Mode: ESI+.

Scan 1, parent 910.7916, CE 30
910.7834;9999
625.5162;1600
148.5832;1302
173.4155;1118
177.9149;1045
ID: Best ion formula, uncertain: C57H106NaO6+. What was isolated is the M+1 isotope of that ion. The spectrum may be mixed. tR 1282 s.

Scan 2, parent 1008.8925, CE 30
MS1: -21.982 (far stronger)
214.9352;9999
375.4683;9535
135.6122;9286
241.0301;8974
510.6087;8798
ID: Best ion formula, uncertain: C65H118NO6+. This scan alone may not settle the call. Some main peaks are unassigned, so the spectrum may be mixed. tR 1282 s.

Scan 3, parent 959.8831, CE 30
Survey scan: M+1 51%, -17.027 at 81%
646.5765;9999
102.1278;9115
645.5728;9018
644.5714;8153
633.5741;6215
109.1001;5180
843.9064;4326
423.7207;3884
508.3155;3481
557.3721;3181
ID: Composition C61H116NO6+; not identified further. Class: Glycerolipids. What was isolated is the M+1 isotope of that ion. Estimated probability 0.97. tR 1283 s.

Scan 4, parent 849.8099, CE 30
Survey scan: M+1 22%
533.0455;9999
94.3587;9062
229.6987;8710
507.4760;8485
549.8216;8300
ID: Composition C54H106NO5+; not identified further. What was isolated is the M+1 isotope of that ion. tR 1283 s.

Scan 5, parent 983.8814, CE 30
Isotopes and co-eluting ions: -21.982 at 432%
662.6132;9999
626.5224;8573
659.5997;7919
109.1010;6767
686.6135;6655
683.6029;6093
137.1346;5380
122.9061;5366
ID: Composition C63H116NO6+; not identified further. What was isolated is the M+1 isotope of that ion. tR 1283 s.

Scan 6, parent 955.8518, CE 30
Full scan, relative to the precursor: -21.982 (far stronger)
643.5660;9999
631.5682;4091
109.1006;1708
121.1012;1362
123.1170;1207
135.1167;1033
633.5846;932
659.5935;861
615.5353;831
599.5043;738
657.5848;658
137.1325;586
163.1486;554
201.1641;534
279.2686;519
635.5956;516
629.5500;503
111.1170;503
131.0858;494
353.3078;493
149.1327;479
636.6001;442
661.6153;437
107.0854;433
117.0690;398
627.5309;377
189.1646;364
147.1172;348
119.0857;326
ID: Best ion formula, uncertain: C61H112NO6+. tR 1283 s.

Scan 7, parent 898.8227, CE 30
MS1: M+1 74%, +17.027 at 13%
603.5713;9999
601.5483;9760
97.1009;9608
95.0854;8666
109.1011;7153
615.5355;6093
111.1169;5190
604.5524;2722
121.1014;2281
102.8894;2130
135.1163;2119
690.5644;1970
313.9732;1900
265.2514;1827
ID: Best ion formula, uncertain: C58H108NO5+. Another ion of the same compound would help confirm this. Estimated probability 0.63. tR 1283 s.
Peak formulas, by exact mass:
95.0854 = C7H11+
97.1009 = C7H13+
109.1011 = C8H13+
111.1169 = C8H15+
121.1014 = C9H13+
135.1163 = C10H15+
265.2514 = C18H33O+
603.5713 = C40H75O3+

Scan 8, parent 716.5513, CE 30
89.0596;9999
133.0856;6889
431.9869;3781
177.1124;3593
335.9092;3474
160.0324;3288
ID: Tentatively CCCCCCCCCCCCCCOCCOCCOCCOCCOCCOCCOCCOCCOCCOCCOCCO or a related isomer (C36H74O12, [M+NH4]+). Class: Organooxygen compounds. Estimated probability 0.57. tR 1284 s.
Chance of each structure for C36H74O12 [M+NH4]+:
CCCCCCCCCCCCCCOCCOCCOCCOCCOCCOCCOCCOCCOCCOCCOCCO (57%)
other (43%)
Peak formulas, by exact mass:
89.0596 = C4H9O2+
133.0856 = C6H13O3+
177.1124 = C8H17O4+

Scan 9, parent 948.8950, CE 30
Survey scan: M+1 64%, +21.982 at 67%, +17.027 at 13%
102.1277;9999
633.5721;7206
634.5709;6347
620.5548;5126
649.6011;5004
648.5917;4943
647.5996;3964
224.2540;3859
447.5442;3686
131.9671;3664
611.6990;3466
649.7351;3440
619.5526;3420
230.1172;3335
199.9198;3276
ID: Composition C60H118NO6+; not identified further. tR 1284 s.

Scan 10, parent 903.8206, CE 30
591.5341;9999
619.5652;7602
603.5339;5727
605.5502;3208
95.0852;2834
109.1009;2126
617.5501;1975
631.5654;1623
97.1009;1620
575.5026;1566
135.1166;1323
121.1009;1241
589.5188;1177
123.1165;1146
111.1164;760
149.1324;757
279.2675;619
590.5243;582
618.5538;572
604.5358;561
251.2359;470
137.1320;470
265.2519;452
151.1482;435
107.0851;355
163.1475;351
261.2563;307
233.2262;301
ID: Best ion formula, uncertain: C57H108NO6+. tR 1284 s.

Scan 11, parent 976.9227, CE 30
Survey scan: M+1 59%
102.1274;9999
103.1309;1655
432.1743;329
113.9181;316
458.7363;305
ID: Best ion formula, uncertain: C62H122NO6+. This scan alone may not settle the call. Estimated probability 0.89. tR 1284 s.

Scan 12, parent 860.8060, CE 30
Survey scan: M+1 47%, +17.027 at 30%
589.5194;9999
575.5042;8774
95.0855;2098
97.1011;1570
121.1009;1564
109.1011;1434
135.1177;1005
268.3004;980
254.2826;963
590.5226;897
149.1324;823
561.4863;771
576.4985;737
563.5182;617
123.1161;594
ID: Ion C55H106NO5+, likely [M+NH4]+ of C55H102O5; structure open. Estimated probability 0.77. tR 1285 s.
Peak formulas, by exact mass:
95.0855 = C7H11+
97.1011 = C7H13+
109.1011 = C8H13+
121.1009 = C9H13+
123.1161 = C9H15+
149.1324 = C11H17+
561.4863 = C36H65O4+
576.4985 = C36H66NO4+
589.5194 = C38H69O4+

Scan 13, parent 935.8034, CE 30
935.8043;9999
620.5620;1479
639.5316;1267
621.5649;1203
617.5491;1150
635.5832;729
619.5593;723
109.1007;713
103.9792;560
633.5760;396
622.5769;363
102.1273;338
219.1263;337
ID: Best ion formula, uncertain: C59H108NaO6+. The spectrum may be mixed. tR 1285 s.

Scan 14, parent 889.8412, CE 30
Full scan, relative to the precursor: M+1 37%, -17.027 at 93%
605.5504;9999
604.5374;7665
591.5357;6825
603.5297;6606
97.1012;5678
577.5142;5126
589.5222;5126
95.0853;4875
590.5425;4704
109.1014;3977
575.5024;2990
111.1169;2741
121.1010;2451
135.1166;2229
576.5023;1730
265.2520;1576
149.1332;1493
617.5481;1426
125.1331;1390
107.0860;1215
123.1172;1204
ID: Best ion formula, uncertain: C57H110NO5+. tR 1285 s.

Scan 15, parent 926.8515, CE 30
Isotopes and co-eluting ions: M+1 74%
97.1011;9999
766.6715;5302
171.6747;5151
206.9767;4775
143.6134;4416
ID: Best ion formula, uncertain: C60H112NO5+. This scan alone may not settle the call. Some main peaks are unassigned, so the spectrum may be mixed. tR 1285 s.

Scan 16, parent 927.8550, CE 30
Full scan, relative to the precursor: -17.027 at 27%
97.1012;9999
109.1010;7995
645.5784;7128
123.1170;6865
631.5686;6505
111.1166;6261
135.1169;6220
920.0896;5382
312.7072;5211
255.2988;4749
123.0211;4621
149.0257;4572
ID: Best ion formula, uncertain: C60H112NO5+. What was isolated is the M+1 isotope of that ion. Estimated probability 0.68. tR 1285 s.

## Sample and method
Sample origin: Caenorhabditis elegans
Mass spectrometer: Thermo Orbitrap ID-X Tribrid
Genotype: wild type
Material: whole worms (day 1 adults)
Method: positive mode lipidomics, C18
Time: day 1 adult
Medium: NGM plates with OP50, 51 mM NaCl
This injection: sample source: C.Elegans tissue
Data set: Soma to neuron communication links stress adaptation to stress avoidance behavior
